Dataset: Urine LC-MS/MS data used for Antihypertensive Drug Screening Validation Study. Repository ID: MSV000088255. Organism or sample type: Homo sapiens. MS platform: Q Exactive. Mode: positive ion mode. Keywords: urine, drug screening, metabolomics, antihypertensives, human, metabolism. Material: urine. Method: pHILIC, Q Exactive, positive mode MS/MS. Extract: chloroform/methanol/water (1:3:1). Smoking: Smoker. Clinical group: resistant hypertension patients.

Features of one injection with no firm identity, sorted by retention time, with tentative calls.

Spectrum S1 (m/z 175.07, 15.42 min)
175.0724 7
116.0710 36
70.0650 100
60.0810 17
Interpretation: By mass alone: 116.0710 C5H10NO2+, 70.0650 C4H8N+, 60.0810 C3H10N+.

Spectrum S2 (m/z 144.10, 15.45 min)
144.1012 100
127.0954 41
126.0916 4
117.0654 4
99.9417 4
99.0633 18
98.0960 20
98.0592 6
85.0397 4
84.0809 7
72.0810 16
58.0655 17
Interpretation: By mass alone: 98.0960 C6H12N+, 85.0397 C3H5N2O+, 72.0810 C4H10N+.

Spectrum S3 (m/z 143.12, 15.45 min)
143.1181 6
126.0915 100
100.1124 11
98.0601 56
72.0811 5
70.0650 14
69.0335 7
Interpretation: By mass alone: 126.0915 C7H12NO+, 100.1124 C6H14N+, 72.0811 C4H10N+.

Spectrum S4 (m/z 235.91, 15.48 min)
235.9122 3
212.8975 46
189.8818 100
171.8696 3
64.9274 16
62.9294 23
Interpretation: Likely inorganic or metal-containing ion. (p = 0.80)

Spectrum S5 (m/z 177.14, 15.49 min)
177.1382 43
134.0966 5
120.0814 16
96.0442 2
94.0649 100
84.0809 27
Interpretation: By mass alone: 94.0649 C6H8N+, 84.0809 C5H10N+.

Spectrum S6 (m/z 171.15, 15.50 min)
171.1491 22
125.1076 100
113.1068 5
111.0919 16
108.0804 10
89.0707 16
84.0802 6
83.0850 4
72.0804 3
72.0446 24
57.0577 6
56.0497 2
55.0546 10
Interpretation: By mass alone: 125.1076 C7H13N2+, 113.1068 C6H13N2+, 111.0919 C6H11N2+, 89.0707 C3H9N2O+, 72.0446 C3H6NO+, 55.0546 C4H7+.

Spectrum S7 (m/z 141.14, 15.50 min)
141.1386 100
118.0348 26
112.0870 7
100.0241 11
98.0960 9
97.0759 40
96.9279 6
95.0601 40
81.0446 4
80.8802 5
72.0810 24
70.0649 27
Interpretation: By mass alone: 98.0960 C6H12N+, 97.0759 C5H9N2+, 72.0810 C4H10N+, 70.0649 C4H8N+.

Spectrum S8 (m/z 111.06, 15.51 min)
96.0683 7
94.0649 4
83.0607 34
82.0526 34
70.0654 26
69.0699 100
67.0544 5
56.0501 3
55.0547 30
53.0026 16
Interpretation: Unknown.

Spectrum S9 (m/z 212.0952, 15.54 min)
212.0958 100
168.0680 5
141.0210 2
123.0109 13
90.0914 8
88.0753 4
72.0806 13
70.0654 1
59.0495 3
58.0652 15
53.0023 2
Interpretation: By mass alone: 90.0914 C4H12NO+, 88.0753 C4H10NO+, 72.0806 C4H10N+, 70.0654 C4H8N+, 59.0495 C3H7O+, 58.0652 C3H8N+.

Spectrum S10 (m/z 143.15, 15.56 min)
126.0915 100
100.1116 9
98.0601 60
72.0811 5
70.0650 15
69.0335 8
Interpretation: No confident match or formula.

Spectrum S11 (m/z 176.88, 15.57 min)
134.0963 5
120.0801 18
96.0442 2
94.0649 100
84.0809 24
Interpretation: No annotation.

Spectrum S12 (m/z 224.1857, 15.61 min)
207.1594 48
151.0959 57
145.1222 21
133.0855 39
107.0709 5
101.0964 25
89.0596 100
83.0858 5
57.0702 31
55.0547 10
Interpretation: Not annotated.

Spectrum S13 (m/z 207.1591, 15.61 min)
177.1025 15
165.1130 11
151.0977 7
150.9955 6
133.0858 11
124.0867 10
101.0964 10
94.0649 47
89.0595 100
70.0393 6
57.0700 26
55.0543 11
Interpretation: By mass alone: 165.1130 C8H13N4+, 151.0977 C7H11N4+, 133.0858 C6H13O3+, 124.0867 C6H10N3+, 101.0964 C6H13O+, 94.0649 C6H8N+, 89.0595 C4H9O2+, 57.0700 C4H9+.

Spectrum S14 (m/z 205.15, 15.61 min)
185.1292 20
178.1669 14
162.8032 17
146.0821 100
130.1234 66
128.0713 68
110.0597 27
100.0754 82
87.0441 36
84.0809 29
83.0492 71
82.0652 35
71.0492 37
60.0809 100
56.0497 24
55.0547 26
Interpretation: By mass alone: 84.0809 C5H10N+, 60.0809 C3H10N+, 56.0497 C3H6N+.

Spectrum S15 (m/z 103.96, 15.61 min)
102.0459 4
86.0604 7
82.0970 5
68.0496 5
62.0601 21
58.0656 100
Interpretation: No confident match or formula.

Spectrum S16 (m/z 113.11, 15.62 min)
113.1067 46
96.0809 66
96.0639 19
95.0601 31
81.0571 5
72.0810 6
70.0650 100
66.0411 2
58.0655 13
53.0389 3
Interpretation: Unknown.
